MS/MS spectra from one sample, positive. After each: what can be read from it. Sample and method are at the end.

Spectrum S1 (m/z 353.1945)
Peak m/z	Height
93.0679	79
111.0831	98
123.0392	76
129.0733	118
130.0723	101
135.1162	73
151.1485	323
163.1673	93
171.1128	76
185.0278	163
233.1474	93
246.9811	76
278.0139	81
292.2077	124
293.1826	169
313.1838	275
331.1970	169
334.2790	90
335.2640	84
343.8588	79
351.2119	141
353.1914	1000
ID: Best ion formula, uncertain: C17H30NaO6+. A better scan would help confirm this. Retention 5.5 min.

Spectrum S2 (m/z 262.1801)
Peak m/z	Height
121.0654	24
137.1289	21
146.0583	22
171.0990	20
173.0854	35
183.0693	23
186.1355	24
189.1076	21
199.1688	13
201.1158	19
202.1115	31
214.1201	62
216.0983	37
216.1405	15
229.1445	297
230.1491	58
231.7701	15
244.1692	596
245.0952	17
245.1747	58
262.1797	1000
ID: Best ion formula, uncertain: C16H24NO2+. A better scan would help confirm this. Estimated probability 0.90. Retention 5.6 min.
Annotated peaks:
121.0654: C8H9O+
229.1445: C15H19NO+•
244.1692: C16H22NO+ (H2O lost)
262.1797: C16H24NO2+ precursor

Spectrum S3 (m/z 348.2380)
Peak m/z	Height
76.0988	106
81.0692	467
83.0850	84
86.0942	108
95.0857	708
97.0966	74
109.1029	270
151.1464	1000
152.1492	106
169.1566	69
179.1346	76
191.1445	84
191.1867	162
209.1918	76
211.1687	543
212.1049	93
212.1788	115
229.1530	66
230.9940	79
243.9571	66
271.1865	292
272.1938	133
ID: Composition C17H34NO6+; not identified further. A better scan would help confirm this. Much of the strong signal is not assigned to this ion. Retention 5.6 min.

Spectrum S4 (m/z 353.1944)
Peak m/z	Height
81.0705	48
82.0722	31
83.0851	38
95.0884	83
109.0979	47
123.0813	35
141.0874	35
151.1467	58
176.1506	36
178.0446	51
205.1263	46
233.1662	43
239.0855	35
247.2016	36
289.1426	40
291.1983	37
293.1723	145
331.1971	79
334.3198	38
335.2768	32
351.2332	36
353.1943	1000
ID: Best ion formula, uncertain: C17H30NaO6+. A better scan would help confirm this. Retention 5.5 min.

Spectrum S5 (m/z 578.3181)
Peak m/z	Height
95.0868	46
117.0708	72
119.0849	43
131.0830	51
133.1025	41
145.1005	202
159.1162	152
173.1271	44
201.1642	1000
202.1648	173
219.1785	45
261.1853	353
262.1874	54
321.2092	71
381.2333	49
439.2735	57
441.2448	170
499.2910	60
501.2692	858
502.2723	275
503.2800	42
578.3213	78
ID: Best ion formula, uncertain: C27H48NO12+. Estimated probability 0.67. Retention 5.6 min.
Annotated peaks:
119.0849: C9H11+
145.1005: C11H13+
159.1162: C12H15+
201.1642: C15H21+
261.1853: C17H25O2+
441.2448: C23H37O8+
499.2910: C26H43O9+ (CH5NO3 lost)
501.2692: C25H41O10+ (C2H7NO2 lost)
578.3213: C27H48NO12+ precursor

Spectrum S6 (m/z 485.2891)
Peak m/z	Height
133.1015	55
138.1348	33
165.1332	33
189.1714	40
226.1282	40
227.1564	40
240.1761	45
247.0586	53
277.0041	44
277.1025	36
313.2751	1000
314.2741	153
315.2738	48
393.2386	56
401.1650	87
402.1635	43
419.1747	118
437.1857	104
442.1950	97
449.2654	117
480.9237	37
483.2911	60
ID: Probably LPG 16:0, C22H45O9P, as [M+H]+. Estimated probability 0.75. Retention 5.5 min.
Annotated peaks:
133.1015: C10H13+
313.2751: C19H37O3+
393.2386: C19H38O6P+ (C3H8O3 lost)
449.2654: C22H42O7P+ (2 H2O lost)

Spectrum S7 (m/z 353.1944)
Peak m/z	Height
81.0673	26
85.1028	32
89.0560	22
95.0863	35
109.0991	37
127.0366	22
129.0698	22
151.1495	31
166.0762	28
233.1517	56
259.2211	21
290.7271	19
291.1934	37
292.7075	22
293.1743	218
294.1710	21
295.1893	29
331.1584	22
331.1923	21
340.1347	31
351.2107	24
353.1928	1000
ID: Composition C17H30NaO6+; not identified further. A better scan would help confirm this. Estimated probability 0.93. Retention 5.6 min.
Annotated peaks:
95.0863: C7H11+
127.0366: C4H8NaO3+
129.0698: C10H9+
291.1934: C16H28NaO3+ (CH2O3 lost)
293.1743: C17H25O4+ (H5NaO2 lost)
353.1928: C17H30NaO6+ precursor

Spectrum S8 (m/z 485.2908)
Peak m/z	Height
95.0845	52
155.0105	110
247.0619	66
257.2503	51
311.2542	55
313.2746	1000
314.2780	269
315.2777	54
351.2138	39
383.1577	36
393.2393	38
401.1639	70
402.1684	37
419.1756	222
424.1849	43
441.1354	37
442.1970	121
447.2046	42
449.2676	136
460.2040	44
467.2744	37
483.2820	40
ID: Probably LPG 16:0, C22H45O9P, as [M+H]+. Estimated probability 0.85. Retention 5.5 min.
Annotated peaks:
95.0845: C7H11+
155.0105: C3H8O5P+
313.2746: C19H37O3+
449.2676: C22H42O7P+ (2 H2O lost)

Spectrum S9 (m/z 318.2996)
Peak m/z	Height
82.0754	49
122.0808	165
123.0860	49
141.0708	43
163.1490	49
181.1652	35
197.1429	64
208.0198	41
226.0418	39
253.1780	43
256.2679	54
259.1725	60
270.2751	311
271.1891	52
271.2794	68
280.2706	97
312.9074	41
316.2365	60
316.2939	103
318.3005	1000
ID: Best ion formula, uncertain: C18H40NO3+. Retention 5.5 min.

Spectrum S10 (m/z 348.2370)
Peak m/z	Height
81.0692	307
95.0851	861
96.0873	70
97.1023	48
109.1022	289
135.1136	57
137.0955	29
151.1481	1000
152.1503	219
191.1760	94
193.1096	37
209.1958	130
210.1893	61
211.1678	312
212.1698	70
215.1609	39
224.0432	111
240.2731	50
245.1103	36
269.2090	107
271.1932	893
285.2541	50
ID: Ion C17H34NO6+, likely [M+NH4]+ of C17H30O6; structure open. A better scan would help confirm this. Estimated probability 0.84. Retention 5.6 min.
Annotated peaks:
81.0692: C6H9+
95.0851: C7H11+
151.1481: C11H19+
211.1678: C13H23O2+
269.2090: C16H29O3+ (CH5NO3 lost)

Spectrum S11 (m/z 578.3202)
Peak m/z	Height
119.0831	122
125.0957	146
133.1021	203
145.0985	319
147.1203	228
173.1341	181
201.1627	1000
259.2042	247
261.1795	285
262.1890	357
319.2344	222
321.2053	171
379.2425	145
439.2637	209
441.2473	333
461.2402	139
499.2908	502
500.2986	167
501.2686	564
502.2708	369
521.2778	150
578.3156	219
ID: Best ion formula, uncertain: C27H48NO12+. A better scan would help confirm this. Estimated probability 0.81. Retention 5.5 min.
Annotated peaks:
125.0957: C8H13O+
201.1627: C15H21+
259.2042: C18H27O+
321.2053: C19H29O4+
441.2473: C23H37O8+
499.2908: C26H43O9+ (CH5NO3 lost)
500.2986: C26H44O9+•
501.2686: C25H41O10+ (C2H7NO2 lost)
578.3156: C27H48NO12+ precursor

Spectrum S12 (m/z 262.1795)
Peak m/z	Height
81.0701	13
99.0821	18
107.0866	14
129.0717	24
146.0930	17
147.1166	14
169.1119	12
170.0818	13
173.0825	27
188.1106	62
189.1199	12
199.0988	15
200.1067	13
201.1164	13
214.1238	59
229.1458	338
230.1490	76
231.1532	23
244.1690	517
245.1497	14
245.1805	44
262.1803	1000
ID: Ion C16H24NO2+, likely [M+H]+ of C16H23NO2; structure open. A better scan would help confirm this. Estimated probability 0.74. Retention 5.5 min.
Annotated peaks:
229.1458: C15H19NO+•
244.1690: C16H22NO+ (H2O lost)
262.1803: C16H24NO2+ precursor

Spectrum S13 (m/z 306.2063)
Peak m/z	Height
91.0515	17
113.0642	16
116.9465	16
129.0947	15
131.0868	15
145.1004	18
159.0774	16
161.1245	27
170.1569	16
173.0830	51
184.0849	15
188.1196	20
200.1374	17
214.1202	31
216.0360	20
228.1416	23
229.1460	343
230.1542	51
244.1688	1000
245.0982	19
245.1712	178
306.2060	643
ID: Ion C18H28NO3+, likely [M+H]+ of C18H27NO3; structure open. Estimated probability 0.81. Retention 5.6 min.
Annotated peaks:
229.1460: C15H19NO+•
230.1542: C15H20NO+ (C3H8O2 lost)
244.1688: C16H22NO+ (C2H6O2 lost)
306.2060: C18H28NO3+ precursor

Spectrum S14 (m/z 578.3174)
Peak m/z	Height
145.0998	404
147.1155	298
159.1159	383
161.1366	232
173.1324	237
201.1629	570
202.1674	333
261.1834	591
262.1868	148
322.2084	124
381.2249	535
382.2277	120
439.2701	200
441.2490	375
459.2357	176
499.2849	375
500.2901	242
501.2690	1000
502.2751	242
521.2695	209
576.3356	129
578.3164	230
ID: Best ion formula, uncertain: C27H48NO12+. Estimated probability 0.58. Retention 5.4 min.
Annotated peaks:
159.1159: C12H15+
173.1324: C13H17+
201.1629: C15H21+
261.1834: C17H25O2+
381.2249: C21H33O6+
439.2701: C24H39O7+
441.2490: C23H37O8+
459.2357: C26H35O7+
501.2690: C25H41O10+ (C2H7NO2 lost)
578.3164: C27H48NO12+ precursor

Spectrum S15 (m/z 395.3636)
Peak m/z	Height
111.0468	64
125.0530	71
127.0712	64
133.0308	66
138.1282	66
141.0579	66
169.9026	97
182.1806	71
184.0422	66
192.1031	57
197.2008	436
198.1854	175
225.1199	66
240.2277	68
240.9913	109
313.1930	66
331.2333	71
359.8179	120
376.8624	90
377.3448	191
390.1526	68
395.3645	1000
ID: Best ion formula, uncertain: C24H47N2O2+. A better scan would help confirm this. Retention 5.5 min.

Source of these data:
Sample origin: Homo sapiens
Mass spectrometer: maXis
Preparation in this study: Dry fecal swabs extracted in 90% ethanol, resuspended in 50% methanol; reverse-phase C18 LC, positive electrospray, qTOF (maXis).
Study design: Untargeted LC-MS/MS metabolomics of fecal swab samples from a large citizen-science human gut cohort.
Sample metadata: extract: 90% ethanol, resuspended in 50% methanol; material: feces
Title: AmericanGut3K dataset
Accession: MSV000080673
